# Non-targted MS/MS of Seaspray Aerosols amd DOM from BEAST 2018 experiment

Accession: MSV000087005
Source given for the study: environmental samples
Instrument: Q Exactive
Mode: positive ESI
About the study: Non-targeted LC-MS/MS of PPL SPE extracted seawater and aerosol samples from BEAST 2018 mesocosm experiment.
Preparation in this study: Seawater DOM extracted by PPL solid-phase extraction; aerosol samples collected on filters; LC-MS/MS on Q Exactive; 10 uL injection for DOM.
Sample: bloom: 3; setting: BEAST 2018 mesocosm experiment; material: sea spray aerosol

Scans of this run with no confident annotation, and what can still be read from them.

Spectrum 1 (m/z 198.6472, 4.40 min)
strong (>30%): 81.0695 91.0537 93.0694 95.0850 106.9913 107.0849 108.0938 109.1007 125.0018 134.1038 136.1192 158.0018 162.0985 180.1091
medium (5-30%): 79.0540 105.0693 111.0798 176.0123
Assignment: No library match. No formula scored well.

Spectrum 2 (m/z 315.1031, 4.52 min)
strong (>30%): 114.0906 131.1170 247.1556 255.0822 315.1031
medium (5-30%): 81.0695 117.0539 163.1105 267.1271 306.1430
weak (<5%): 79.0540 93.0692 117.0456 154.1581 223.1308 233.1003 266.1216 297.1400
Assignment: Ion C12H20NaO8+, likely [M+Na]+ of C12H20O8; structure open.

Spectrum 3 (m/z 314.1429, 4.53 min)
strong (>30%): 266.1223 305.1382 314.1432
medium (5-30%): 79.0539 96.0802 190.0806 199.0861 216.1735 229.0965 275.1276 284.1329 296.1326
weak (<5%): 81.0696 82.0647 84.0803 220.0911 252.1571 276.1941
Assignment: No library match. No formula scored well. Precursor loses H2O to 296.1326, CH2O to 284.1329. Small ions: 96.0802 C6H10N+, 84.0803 C5H10N+, 82.0647 C5H8N+, 81.0696 C6H9+, 79.0539 C6H7+.

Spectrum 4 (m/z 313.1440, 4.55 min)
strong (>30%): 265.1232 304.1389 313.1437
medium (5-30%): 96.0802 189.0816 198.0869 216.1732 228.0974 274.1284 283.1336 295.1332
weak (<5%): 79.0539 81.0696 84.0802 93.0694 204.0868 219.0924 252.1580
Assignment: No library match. No formula scored well. Precursor loses H2O to 295.1332, CH2O to 283.1336. Small ions: 96.0802 C6H10N+, 93.0694 C7H9+, 84.0802 C5H10N+, 81.0696 C6H9+, 79.0539 C6H7+.

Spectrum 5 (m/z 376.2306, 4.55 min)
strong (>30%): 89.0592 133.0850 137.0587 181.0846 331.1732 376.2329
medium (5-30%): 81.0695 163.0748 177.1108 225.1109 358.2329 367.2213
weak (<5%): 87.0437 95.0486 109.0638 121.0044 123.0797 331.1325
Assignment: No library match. Formula candidates: C18H34NO7+ (score 0.69, explains 80%). Under C18H34NO7+: peaks explained: 331.1732 C16H27O7+, 181.0846 C10H13O3+, 177.1108 C8H17O4+, 163.0748 C10H11O2+, 137.0587 C8H9O2+, 133.0850 C6H13O3+, 109.0638 C7H9O+, 95.0486 C6H7O+, 89.0592 C4H9O2+, 81.0695 C6H9+. Precursor loses C2H7N to 331.1732.

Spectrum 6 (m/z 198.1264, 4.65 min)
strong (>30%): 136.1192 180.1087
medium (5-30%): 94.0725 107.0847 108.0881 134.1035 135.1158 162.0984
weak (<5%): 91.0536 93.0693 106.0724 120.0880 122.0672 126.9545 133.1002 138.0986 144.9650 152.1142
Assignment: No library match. No formula scored well. Small ions: 107.0847 C8H11+.

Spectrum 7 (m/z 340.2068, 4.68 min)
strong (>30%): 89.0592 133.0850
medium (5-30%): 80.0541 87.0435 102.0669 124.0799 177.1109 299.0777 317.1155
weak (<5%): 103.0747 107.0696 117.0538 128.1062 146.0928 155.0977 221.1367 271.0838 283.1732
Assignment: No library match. No formula scored well. Small ions: 133.0850 C6H13O3+, 89.0592 C4H9O2+, 87.0435 C4H7O2+. Possible markers: 133.0850 (polyethylene glycol unit), 89.0592 (polyethylene glycol unit).

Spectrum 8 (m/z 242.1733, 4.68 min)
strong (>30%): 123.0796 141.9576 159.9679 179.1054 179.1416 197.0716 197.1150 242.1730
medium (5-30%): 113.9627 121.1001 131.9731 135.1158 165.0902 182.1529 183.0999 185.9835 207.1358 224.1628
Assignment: Ion C13H24NO3+, likely [M+NH4]+ of C13H20O3; structure open. (p = 0.78).
Peak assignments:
- m/z 242.1730 precursor
- m/z 224.1628 C13H22NO2+ (H2O lost)
- m/z 207.1358 C13H19O2+ (H2O + NH3 lost)
- m/z 197.1150 C11H17O3+ (C2H7N lost)
- m/z 183.0999 C10H15O3+ (C3H9N lost)
- m/z 182.1529 C11H20NO+ (C2H4O2 lost)
- m/z 179.1416 C12H19O+ (CH5NO2 lost)
- m/z 179.1054 C11H15O2+ (C2H9NO lost)
- m/z 165.0902 C10H13O2+ (C3H11NO lost)
- m/z 135.1158 C10H15+
- m/z 123.0796 C8H11O+
- m/z 121.1001 C9H13+
